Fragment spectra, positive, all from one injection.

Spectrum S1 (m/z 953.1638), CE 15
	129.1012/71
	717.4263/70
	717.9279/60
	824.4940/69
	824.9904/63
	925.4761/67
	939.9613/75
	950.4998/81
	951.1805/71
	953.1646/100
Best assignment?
Reads as multiply charged ion. This ion alone may not settle the call. The spectrum may be mixed. Eluted at 461 s.

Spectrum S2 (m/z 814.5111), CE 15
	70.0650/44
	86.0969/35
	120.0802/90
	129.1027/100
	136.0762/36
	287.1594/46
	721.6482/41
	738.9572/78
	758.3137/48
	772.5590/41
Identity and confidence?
No confident match or formula. The spectrum may be mixed. Eluted at 489 s.

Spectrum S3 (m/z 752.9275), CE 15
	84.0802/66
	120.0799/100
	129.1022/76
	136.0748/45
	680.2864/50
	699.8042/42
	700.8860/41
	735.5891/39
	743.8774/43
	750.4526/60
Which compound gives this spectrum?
No annotation. The spectrum may be mixed. Eluted at 479 s.

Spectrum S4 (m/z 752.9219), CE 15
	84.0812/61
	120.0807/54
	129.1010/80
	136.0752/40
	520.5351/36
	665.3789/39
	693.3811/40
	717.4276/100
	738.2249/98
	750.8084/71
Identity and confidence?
Unassigned. The spectrum may be mixed. Eluted at 452 s.

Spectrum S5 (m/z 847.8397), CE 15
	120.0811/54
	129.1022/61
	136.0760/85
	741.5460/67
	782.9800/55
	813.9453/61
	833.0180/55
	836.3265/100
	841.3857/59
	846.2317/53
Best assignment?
No confident match or formula. The spectrum may be mixed. Eluted at 500 s.

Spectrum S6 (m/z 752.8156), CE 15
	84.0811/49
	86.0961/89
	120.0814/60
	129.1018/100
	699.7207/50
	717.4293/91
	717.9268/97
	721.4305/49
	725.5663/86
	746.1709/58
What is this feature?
Unassigned. The spectrum may be mixed. Eluted at 457 s.

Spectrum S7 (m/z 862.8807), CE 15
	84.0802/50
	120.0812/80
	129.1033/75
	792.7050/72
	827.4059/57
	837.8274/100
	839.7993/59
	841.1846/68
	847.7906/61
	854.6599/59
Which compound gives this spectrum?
No annotation. The spectrum may be mixed. Eluted at 507 s.

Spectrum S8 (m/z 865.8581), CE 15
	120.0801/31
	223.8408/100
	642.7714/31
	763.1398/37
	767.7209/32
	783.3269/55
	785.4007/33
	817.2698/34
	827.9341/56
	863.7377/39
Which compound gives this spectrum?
No annotation. The spectrum may be mixed. Eluted at 502 s.

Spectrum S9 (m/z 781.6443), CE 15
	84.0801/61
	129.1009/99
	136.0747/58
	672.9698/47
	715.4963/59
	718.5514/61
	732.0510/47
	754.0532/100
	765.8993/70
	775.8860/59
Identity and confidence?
Unknown. The spectrum may be mixed. Eluted at 482 s.

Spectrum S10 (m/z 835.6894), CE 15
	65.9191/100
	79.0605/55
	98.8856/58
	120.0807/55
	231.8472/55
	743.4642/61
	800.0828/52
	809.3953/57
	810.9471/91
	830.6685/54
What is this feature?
Unknown. The spectrum may be mixed. Eluted at 507 s.

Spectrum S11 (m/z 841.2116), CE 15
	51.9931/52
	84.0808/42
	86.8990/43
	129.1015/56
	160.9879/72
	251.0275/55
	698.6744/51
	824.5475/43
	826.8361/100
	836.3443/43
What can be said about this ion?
No annotation. The spectrum may be mixed. Eluted at 480 s.

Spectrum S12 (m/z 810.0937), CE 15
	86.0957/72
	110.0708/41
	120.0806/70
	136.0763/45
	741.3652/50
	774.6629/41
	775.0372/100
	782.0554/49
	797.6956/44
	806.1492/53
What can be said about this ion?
Precursor loses C2H4 to 782.0554. The spectrum may be mixed. Eluted at 505 s.

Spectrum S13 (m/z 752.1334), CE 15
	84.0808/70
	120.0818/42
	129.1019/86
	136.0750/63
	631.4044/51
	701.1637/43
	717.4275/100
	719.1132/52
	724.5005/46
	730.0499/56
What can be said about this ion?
Not annotated. The spectrum may be mixed. Eluted at 461 s.

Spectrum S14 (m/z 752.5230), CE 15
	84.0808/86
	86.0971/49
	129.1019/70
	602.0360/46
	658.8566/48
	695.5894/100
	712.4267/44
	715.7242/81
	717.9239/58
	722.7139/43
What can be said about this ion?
Not annotated. The spectrum may be mixed. Eluted at 466 s.

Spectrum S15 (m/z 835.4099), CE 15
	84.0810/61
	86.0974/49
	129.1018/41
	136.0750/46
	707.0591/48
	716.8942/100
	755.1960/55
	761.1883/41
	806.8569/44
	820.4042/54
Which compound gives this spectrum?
No annotation. The spectrum may be mixed. Eluted at 487 s.

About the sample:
MS platform: Waters SYNAPT G2-S
